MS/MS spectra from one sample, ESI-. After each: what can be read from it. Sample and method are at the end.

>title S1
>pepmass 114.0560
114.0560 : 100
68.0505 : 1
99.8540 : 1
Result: Ion formula C5H8NO2-; adduct and structure open. This scan alone may not settle the call. Retention time: 1229 s. Collision energy 40.
Annotated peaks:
- 114.0560 = C5H8NO2- (precursor)
- 68.0505 = C4H6N-

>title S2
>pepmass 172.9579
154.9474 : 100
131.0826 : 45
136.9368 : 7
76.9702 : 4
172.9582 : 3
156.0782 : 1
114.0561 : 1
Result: Reads as inorganic or metal-containing ion. Retention time: 1152 s. Collision energy 40.

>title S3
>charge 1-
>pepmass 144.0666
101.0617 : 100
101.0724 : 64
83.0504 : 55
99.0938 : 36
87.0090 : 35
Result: Ion C6H10NO3-, likely [M-H]- of C6H11NO3; structure open. The spectrum may be mixed. Retention time: 1233 s. Collision energy 40.
Ranked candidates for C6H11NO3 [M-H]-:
- Allysine, NC(CCCC=O)C(=O)O (0.07)
- CN1C(C(=O)O)C1(C)CO (in silico) (0.06)
- adipamic acid, NC(=O)CCCCC(=O)O (0.04)
- other (0.83)
Annotated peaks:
- 101.0617 = C5H9O2-
- 87.0090 = C3H3O3-
- 83.0504 = C5H7O-

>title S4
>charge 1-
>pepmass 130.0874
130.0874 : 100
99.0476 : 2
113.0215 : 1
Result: Ion formula C6H12NO2-; adduct and structure open. This scan alone may not settle the call. Retention time: 1132 s. Collision energy 40.

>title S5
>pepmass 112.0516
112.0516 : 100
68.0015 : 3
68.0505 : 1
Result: Ion formula C4H6N3O-; adduct and structure open. Retention time: 1172 s. Collision energy 40.
Annotated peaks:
- 112.0516 = C4H6N3O- (precursor)
- 68.0015 = C2N2O-•

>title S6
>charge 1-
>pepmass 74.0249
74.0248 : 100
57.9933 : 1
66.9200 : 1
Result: Ion formula probably C2H4NO2-. Likely class: Carboxylic acids and derivatives. Retention time: 1187 s. Collision energy 40.
Ranked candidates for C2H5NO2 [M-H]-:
- Acetohydroxamic acid, CC(=O)NO (0.30)
- other (0.70)
Annotated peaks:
- 74.0248 = C2H4NO2- (precursor)
- 57.9933 = CNO2-

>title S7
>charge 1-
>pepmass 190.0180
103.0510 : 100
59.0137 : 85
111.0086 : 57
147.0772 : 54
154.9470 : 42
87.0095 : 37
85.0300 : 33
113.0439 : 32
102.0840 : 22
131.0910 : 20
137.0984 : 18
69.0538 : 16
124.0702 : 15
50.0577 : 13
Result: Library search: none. Formula: undetermined. Low-mass fragments fit 111.0086 C5H3O3-, 59.0137 C2H3O2-. Retention time: 1229 s. Collision energy 40.

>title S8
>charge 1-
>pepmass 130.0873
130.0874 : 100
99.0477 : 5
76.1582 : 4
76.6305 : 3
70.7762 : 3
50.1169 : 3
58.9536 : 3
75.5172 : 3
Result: Ion formula C6H12NO2-; adduct and structure open. This scan alone may not settle the call. Retention time: 1236 s. Collision energy 40.

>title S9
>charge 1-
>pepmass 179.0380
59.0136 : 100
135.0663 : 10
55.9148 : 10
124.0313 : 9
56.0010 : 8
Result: Ion formula probably C6H11O4S-. The spectrum may be mixed. Retention time: 1259 s. Collision energy 40.
Annotated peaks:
- 135.0663 = C5H11O4-
- 59.0136 = C2H3O2-

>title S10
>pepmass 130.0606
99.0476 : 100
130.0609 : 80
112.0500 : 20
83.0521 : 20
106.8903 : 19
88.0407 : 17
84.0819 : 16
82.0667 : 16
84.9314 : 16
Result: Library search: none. Formula: undetermined. Low-mass fragments fit 88.0407 C3H6NO2-. The spectrum may be mixed. Retention time: 1205 s. Collision energy 40.

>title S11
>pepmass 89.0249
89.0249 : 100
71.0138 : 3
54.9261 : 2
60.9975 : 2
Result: Ion C3H5O3-, likely [M-H]- of C3H6O3; structure open. Retention time: 1191 s. Collision energy 40.

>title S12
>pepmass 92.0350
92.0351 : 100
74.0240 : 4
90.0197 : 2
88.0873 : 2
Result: Ion formula probably C2H6NO3-. Retention time: 1243 s. Collision energy 40.
Annotated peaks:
- 92.0351 = C2H6NO3- (precursor)
- 74.0240 = C2H4NO2-

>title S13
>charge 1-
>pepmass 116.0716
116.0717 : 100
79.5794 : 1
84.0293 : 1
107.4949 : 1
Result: Ion formula C5H10NO2-; adduct and structure open. This scan alone may not settle the call. Retention time: 1173 s. Collision energy 40.

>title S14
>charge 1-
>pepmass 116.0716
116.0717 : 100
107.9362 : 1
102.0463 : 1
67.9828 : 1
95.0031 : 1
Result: Ion formula C5H10NO2-; adduct and structure open. Retention time: 1127 s. Collision energy 40.

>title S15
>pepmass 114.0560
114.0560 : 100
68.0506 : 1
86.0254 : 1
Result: Ion formula C5H8NO2-; adduct and structure open. Likely class: Carboxylic acids and derivatives. Retention time: 1172 s. Collision energy 40.
Annotated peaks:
- 114.0560 = C5H8NO2- (precursor)
- 86.0254 = C3H4NO2-
- 68.0506 = C4H6N-

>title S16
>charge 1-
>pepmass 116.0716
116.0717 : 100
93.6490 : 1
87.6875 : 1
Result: Ion formula probably C5H10NO2-. This scan alone may not settle the call. Retention time: 1219 s. Collision energy 40.

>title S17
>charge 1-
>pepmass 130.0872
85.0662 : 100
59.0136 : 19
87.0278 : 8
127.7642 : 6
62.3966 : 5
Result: Ion formula C6H12NO2-; adduct and structure open. Retention time: 1200 s. Collision energy 40.
Annotated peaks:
- 85.0662 = C5H9O-
- 59.0136 = C2H3O2-

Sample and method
Species: Mus musculus
Mass spectrometer: Thermo Q Exactive Orbitrap
Study design: Mouse embryonic stem cell derived eye organoids were analysed by LC-MS/MS without isotopic labeling to document the natural abundance of isotopic carbons in metabolites. Three biologically independent samples were collected with no treatment.
Run details: treatment: none (no isotopic labeling); strain: Rx-GFP knock-in EB5 embryonic stem cell line; extract: 80% methanol; genotype: wild type; material: embryonic stem cell derived eye organoids
Dataset: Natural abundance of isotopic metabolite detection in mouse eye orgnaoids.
